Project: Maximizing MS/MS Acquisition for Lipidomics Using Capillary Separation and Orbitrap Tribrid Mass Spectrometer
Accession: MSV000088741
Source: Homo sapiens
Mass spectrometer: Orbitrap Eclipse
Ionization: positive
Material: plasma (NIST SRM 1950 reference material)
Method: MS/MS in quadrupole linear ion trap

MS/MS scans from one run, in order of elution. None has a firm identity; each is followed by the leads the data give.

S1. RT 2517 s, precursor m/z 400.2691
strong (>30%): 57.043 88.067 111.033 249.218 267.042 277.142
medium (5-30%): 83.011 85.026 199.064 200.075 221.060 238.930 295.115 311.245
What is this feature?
Tentative composition C21H38NO6+. Much of the strong signal is not assigned to this ion.

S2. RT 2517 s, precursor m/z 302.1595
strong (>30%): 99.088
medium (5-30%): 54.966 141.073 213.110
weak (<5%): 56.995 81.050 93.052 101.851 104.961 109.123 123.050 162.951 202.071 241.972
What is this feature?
Composition C14H24NO6+; not identified further. A better scan would help confirm this.

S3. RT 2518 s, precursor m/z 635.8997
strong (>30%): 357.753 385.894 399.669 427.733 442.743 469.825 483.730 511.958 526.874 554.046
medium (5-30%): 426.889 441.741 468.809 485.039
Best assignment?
Likely inorganic or metal-containing ion. (p = 0.65)

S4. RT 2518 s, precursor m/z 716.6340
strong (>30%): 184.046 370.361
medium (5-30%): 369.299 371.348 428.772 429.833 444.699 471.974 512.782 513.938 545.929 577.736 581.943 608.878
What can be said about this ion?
Composition C49H82NO2+; not identified further. A better scan would help confirm this. Much of the strong signal is not assigned to this ion.

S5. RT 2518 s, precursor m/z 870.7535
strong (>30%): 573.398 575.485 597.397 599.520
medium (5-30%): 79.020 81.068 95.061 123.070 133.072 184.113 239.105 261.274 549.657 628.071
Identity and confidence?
Tentative composition C55H100NO6+.

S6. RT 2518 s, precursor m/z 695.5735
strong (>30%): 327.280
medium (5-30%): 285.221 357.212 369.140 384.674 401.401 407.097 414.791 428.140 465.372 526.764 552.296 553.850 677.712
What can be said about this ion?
Composition C47H76NaO2+; not identified further. This ion alone may not settle the call.

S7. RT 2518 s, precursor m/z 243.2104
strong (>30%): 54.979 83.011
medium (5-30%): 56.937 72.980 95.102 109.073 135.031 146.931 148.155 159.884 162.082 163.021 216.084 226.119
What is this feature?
Composition C18H27+; not identified further. A better scan would help confirm this. Much of the strong signal is not assigned to this ion.

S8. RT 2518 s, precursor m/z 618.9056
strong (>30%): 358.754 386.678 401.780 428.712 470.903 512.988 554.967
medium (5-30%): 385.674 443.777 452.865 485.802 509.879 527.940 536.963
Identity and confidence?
Likely inorganic or metal-containing ion. (p = 0.65)

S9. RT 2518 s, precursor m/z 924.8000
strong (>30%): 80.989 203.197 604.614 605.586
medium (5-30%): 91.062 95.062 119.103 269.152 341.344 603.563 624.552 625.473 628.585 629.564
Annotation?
Composition C59H106NO6+; not identified further.

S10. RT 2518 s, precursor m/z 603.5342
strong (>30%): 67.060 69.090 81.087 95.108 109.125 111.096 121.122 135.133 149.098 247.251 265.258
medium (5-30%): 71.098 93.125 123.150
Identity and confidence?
Tentative composition C39H71O4+. A better scan would help confirm this. Much of the strong signal is not assigned to this ion.

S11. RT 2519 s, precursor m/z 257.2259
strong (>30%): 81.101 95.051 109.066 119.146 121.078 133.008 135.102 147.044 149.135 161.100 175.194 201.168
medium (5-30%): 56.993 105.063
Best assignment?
Tentative composition C19H29+. A better scan would help confirm this. Much of the strong signal is not assigned to this ion.

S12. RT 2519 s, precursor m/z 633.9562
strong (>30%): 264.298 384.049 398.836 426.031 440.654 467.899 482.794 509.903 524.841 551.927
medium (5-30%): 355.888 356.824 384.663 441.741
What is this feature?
Likely inorganic or metal-containing ion. (p = 0.65)

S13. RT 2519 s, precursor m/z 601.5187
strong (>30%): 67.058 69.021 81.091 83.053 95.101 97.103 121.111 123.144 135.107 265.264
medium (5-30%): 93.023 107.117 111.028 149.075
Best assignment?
Tentative composition C39H69O4+.

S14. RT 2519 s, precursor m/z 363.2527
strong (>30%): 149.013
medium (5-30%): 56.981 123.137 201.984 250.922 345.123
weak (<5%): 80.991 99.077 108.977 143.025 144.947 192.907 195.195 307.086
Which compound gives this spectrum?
Composition C22H35O4+; not identified further. A better scan would help confirm this. Much of the strong signal is not assigned to this ion.

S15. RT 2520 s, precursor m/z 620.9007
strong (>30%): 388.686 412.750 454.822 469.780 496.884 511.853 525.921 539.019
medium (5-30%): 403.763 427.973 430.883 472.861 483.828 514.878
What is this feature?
Likely inorganic or metal-containing ion. (p = 0.65)

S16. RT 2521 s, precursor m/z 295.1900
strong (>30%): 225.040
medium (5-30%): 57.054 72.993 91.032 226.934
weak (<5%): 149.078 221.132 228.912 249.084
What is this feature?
Likely siloxane background ion. A better scan would help confirm this. (p = 0.93)

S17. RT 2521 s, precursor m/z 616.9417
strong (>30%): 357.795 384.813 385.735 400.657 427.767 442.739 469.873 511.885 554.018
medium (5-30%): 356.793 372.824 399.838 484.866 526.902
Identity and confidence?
Likely inorganic or metal-containing ion. (p = 0.65)

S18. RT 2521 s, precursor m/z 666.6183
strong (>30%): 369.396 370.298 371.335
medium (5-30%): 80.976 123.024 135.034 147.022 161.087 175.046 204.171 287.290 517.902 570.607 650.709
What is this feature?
Composition C45H80NO2+; not identified further. A better scan would help confirm this. Much of the strong signal is not assigned to this ion.

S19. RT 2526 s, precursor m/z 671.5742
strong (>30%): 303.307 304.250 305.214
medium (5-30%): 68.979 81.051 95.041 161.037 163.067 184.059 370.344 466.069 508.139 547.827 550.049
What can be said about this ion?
Composition C45H76NaO2+; not identified further. A better scan would help confirm this. Much of the strong signal is not assigned to this ion.

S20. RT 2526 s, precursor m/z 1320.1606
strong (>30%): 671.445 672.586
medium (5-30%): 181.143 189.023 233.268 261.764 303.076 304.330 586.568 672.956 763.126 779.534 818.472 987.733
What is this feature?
Tentative composition C90H152NaO4+. This ion alone may not settle the call. Much of the strong signal is not assigned to this ion.

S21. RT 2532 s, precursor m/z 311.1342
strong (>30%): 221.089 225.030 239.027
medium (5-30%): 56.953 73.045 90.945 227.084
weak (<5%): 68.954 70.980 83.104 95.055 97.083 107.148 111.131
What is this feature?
Likely siloxane background ion. A better scan would help confirm this. (p = 0.93)

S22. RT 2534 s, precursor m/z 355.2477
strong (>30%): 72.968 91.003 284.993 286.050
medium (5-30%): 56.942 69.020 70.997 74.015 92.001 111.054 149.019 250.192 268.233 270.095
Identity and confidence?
Likely siloxane background ion. A better scan would help confirm this. (p = 0.93)

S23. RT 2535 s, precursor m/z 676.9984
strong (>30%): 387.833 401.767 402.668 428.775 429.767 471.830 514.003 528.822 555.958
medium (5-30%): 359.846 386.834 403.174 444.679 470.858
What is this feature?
Likely inorganic or metal-containing ion. (p = 0.65)

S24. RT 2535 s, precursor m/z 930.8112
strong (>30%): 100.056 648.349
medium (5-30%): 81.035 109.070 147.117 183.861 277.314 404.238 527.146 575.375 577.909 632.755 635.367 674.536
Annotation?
Tentative composition C58H108NO7+. This ion alone may not settle the call.

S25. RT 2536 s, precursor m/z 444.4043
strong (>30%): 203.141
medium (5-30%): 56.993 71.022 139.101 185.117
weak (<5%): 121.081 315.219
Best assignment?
Tentative composition C26H54NO4+. This ion alone may not settle the call.

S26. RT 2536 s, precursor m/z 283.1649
strong (>30%): 88.059 142.078 [C11H10+•]
medium (5-30%): 54.915
Identity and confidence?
Tentative composition C14H23N2O4+. A better scan would help confirm this. (p = 0.73).
Possible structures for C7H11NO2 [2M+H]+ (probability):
1-morpholin-4-ylprop-2-en-1-one, C=CC(=O)N1CCOCC1, p=24%
none of these, p=76%

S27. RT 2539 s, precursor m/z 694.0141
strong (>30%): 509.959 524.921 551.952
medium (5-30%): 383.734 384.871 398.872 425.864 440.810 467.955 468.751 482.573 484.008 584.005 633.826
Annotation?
Likely inorganic or metal-containing ion. (p = 0.65)

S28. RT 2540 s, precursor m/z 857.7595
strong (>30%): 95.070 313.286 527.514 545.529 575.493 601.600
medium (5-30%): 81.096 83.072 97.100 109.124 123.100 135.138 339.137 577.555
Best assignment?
Tentative composition C55H101O6+.

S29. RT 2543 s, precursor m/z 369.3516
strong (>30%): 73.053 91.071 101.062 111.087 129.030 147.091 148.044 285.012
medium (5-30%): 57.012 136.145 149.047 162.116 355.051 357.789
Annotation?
Tentative composition C27H45+. Possibly formed in the source. Much of the strong signal is not assigned to this ion.
